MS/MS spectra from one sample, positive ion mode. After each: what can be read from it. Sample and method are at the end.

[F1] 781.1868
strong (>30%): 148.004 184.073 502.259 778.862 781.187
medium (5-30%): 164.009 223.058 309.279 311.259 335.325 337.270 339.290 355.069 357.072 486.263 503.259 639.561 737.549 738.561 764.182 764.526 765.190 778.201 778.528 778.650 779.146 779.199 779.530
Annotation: Reads as siloxane background ion. This scan alone may not settle the call. (p = 0.93). Eluted at 634 s.

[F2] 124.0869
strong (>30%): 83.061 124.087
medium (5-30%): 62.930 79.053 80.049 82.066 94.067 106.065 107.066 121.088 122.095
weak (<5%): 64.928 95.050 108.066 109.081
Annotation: Ion formula C6H10N3+; adduct and structure open. Eluted at 790 s.

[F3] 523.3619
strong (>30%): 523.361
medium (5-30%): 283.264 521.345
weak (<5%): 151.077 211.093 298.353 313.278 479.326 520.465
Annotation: Ion formula C28H52NaO7+; adduct and structure open. This scan alone may not settle the call. Eluted at 549 s.

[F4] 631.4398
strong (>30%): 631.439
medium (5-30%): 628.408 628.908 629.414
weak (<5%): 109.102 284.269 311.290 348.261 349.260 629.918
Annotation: Ion formula probably C32H64NaO10+. Eluted at 534 s.

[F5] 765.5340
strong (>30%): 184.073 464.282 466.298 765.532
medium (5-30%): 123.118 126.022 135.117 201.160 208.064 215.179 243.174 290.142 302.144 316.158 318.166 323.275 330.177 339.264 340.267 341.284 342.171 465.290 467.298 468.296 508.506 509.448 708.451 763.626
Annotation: By mass alone: 135.117 C10H15+, 123.118 C9H15+. Eluted at 505 s.

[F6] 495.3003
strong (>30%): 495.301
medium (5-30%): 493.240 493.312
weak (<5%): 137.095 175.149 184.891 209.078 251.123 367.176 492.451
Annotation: Ion formula C29H45NaO3P+; adduct and structure open. This ion alone may not settle the call. Eluted at 590 s.

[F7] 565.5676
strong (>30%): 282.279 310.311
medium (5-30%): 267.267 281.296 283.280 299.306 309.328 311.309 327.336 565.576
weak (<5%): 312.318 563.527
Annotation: Likely N-[2-(hexadecanoylamino)ethyl]octadecanamide, CCCCCCCCCCCCCCCCCC(=O)NCCNC(=O)CCCCCCCCCCCCCCC or a close isomer (C36H72N2O2, [M+H]+). (p = 0.73). Eluted at 557 s.
Assigned peaks: 327.336 C20H43N2O+; 310.311 C20H40NO+; 309.328 C20H41N2+; 299.306 C18H39N2O+; 282.279 C18H36NO+; 281.296 C18H37N2+; 267.267 C18H35O+
Candidates for C36H72N2O2 [M+H]+, with the chance of each: 0.73 N-[2-(hexadecanoylamino)ethyl]octadecanamide, CCCCCCCCCCCCCCCCCC(=O)NCCNC(=O)CCCCCCCCCCCCCCC; 0.27 other

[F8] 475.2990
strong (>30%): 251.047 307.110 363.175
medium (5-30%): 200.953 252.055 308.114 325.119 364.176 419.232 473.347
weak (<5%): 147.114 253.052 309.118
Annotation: Likely formula C28H43O4P ([M+H]+, ion C28H44O4P+). Likely class: Organic phosphoric acids and derivatives. (p = 0.89). Eluted at 501 s.
Assigned peaks: 419.232 C24H36O4P+ (C4H8 lost); 363.175 C20H28O4P+; 307.110 C16H20O4P+; 252.055 C12H13O4P+•; 251.047 C12H12O4P+
Candidates for C28H43O4P [M+H]+, with the chance of each: 0.30 bis(2,4-ditert-butylphenyl) hydrogen phosphate, CC(C)(C)c1ccc(OP(=O)(O)Oc2ccc(C(C)(C)C)cc2C(C)(C)C)c(C(C)(C)C)c1; 0.07 bis(2,6-ditert-butylphenyl) hydrogen phosphate, CC(C)(C)c1cccc(C(C)(C)C)c1OP(=O)(O)Oc1c(C(C)(C)C)cccc1C(C)(C)C; 0.04 CC(C)(C)CC(C)(C)c1ccc(OP(=O)(O)Oc2ccc(C(C)(C)CC(C)(C)C)cc2)cc1; 0.03 bis(3,5-ditert-butylphenyl) hydrogen phosphate, CC(C)(C)c1cc(OP(=O)(O)Oc2cc(C(C)(C)C)cc(C(C)(C)C)c2)cc(C(C)(C)C)c1; 0.56 other

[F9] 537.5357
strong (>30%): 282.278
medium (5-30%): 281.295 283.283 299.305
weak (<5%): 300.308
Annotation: Tentatively N-[2-(hexadecanoylamino)ethyl]hexadecanamide, CCCCCCCCCCCCCCCC(=O)NCCNC(=O)CCCCCCCCCCCCCCC or a related isomer (C34H68N2O2, [M+H]+). (p = 0.68). Eluted at 719 s.
Assigned peaks: 299.305 C18H39N2O+; 282.278 C18H36NO+; 281.295 C18H37N2+
Candidates for C34H68N2O2 [M+H]+, with the chance of each: 0.68 N-[2-(hexadecanoylamino)ethyl]hexadecanamide, CCCCCCCCCCCCCCCC(=O)NCCNC(=O)CCCCCCCCCCCCCCC; 0.32 other

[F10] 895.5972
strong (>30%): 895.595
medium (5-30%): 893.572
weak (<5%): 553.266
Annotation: Ion formula probably C44H88NaO16+. This ion alone may not settle the call. Eluted at 525 s.

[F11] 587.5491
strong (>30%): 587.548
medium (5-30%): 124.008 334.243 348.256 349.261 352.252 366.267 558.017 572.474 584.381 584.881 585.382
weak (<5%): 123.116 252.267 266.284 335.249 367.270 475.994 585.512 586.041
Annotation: Ion formula probably C36H72N2NaO2+. This ion alone may not settle the call. Eluted at 539 s.

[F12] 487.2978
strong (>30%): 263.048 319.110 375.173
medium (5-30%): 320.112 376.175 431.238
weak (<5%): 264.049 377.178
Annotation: Tentatively CC(C)(C)c1cc2c(c(C(C)(C)C)c1)OP(=O)(O)Oc1c(cc(C(C)(C)C)cc1C(C)(C)C)C2 (C29H43O4P, [M+H]+). (p = 0.53). Eluted at 492 s.
Assigned peaks: 431.238 C25H36O4P+ (C4H8 lost); 375.173 C21H28O4P+; 319.110 C17H20O4P+
Candidates for C29H43O4P [M+H]+, with the chance of each: 0.53 CC(C)(C)c1cc2c(c(C(C)(C)C)c1)OP(=O)(O)Oc1c(cc(C(C)(C)C)cc1C(C)(C)C)C2; 0.04 CC(C)(C)c1ccc2c(C(C)(C)C)c1Cc1c(C(C)(C)C)ccc(c1C(C)(C)C)OP(=O)(O)O2; 0.04 COP1(=O)Oc2c(cc(C(C)(C)C)cc2C(C)(C)C)-c2cc(C(C)(C)C)cc(C(C)(C)C)c2O1; 0.04 CC(C)(C)c1cc2c(c(C(C)(C)C)c1)Cc1c(cc(C(C)(C)C)cc1C(C)(C)C)OP(=O)(O)O2; 0.35 other

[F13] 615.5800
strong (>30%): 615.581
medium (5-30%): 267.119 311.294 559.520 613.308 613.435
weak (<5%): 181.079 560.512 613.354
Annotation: Reads as inorganic or metal-containing ion. This scan alone may not settle the call. (p = 0.78). Eluted at 720 s.

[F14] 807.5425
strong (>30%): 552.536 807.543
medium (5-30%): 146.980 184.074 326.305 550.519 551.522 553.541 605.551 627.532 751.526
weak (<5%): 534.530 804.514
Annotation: Ion formula C40H80NaO14+; adduct and structure open. This ion alone may not settle the call. Eluted at 526 s.

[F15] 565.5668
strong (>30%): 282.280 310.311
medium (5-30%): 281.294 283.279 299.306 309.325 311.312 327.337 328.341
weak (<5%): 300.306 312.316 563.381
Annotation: Likely N-[2-(hexadecanoylamino)ethyl]octadecanamide, CCCCCCCCCCCCCCCCCC(=O)NCCNC(=O)CCCCCCCCCCCCCCC or a close isomer (C36H72N2O2, [M+H]+). Likely class: Fatty Acyls. (p = 0.73). Eluted at 592 s.
Assigned peaks: 327.337 C20H43N2O+; 310.311 C20H40NO+; 309.325 C20H41N2+; 299.306 C18H39N2O+; 282.280 C18H36NO+; 281.294 C18H37N2+
Candidates for C36H72N2O2 [M+H]+, with the chance of each: 0.73 N-[2-(hexadecanoylamino)ethyl]octadecanamide, CCCCCCCCCCCCCCCCCC(=O)NCCNC(=O)CCCCCCCCCCCCCCC; 0.27 other

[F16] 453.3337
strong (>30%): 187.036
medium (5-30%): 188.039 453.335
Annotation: Ion formula probably C28H46NaO3+. This ion alone may not settle the call. (p = 0.70). Eluted at 639 s.
Assigned peaks: 453.335 precursor; 187.036 C9H8NaO3+

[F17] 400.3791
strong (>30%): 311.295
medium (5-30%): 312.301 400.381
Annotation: Ion formula probably C24H50NO3+. (p = 0.86). Eluted at 499 s.
Assigned peaks: 400.381 precursor; 311.295 C20H39O2+ (C4H11NO lost)
Candidates for C24H50NO3 [M]+, with the chance of each: 0.45 2-hydroxyethyl-dimethyl-(2-octadecanoyloxyethyl)azanium, CCCCCCCCCCCCCCCCCC(=O)OCC[N+](C)(C)CCO; 0.55 other

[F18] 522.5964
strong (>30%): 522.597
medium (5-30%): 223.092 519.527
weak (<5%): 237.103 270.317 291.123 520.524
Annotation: Ion formula probably C36H76N+. Eluted at 715 s.

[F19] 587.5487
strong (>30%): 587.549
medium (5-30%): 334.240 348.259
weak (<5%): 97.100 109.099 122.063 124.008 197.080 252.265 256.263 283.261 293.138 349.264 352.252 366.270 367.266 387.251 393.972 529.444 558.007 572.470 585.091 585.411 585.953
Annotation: Ion formula C36H72N2NaO2+; adduct and structure open. This ion alone may not settle the call. Eluted at 572 s.

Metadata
Species: Homo sapiens
Mass spectrometer: maXis
Preparation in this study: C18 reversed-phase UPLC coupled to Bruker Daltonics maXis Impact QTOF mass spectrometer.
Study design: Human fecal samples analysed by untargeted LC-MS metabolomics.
Material: feces
Method: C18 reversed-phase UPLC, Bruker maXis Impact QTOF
Project: ONR - Human- QTOF
